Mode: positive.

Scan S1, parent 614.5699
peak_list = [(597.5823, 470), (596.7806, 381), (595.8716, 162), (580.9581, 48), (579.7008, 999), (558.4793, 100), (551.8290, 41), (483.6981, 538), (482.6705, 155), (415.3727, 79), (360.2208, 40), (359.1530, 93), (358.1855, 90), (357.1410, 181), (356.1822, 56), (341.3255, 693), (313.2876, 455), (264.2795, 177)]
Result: Best ion formula, uncertain: C37H76NO5+. A better scan would help confirm this. Some main peaks are unassigned, so the spectrum may be mixed. Eluted at 63.0 min.

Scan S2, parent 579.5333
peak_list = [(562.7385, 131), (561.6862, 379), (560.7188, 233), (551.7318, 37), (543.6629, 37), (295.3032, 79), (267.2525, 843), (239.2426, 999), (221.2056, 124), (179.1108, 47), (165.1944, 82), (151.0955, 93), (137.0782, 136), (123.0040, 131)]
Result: Composition C37H71O4+; not identified further. A better scan would help confirm this. Eluted at 63.0 min.

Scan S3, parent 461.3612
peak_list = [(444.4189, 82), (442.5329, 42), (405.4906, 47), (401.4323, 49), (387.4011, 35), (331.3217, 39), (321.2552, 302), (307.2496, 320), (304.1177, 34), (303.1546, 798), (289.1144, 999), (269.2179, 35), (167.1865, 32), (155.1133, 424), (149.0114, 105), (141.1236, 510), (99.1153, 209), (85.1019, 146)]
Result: Composition C29H49O4+; not identified further. A better scan would help confirm this. Some main peaks are unassigned, so the spectrum may be mixed. Eluted at 63.0 min.

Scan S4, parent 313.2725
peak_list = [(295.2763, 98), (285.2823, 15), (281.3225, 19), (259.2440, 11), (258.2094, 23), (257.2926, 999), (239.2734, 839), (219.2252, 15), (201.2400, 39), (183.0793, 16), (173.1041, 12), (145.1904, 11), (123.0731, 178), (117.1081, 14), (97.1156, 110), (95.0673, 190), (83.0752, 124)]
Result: Best ion formula, uncertain: C19H37O3+. A better scan would help confirm this. Eluted at 63.1 min.

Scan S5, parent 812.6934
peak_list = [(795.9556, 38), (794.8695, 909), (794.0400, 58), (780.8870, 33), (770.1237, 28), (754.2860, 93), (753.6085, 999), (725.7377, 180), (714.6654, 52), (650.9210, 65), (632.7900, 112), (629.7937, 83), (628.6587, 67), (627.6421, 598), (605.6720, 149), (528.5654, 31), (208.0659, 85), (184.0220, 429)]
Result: Best ion formula, uncertain: C48H94NO8+. A better scan would help confirm this. Eluted at 63.1 min.

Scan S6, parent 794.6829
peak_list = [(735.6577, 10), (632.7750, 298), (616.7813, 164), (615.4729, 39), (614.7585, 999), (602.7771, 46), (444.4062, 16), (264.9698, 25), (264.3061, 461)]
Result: Best ion formula, uncertain: C48H92NO7+. A better scan would help confirm this. Some main peaks are unassigned, so the spectrum may be mixed. Eluted at 63.1 min.

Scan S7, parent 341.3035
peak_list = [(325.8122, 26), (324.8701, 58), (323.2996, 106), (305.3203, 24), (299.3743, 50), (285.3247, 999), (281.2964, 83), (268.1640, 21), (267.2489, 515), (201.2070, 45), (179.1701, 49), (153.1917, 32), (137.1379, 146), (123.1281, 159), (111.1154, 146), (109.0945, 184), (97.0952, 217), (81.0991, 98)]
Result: Composition C21H41O3+; not identified further. A better scan would help confirm this. Some main peaks are unassigned, so the spectrum may be mixed. Eluted at 63.1 min.

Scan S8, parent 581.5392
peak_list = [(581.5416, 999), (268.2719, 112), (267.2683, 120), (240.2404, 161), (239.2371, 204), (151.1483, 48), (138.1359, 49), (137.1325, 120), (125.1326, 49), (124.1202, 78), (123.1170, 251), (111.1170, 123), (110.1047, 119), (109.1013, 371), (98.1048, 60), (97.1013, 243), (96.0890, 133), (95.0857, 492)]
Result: By mass alone: 125.1326 C9H17+, 111.1170 C8H15+, 97.1013 C7H13+. Formula: undetermined. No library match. Eluted at 63.1 min.

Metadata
Source: Homo sapiens
MS platform: LTQ Orbitrap Velos
Run details: treatment: mock infection (control); method: lipidomics LC-MS/MS, HSST3 column, positive mode; material: primary lung fibroblasts; time: 48 h
Project: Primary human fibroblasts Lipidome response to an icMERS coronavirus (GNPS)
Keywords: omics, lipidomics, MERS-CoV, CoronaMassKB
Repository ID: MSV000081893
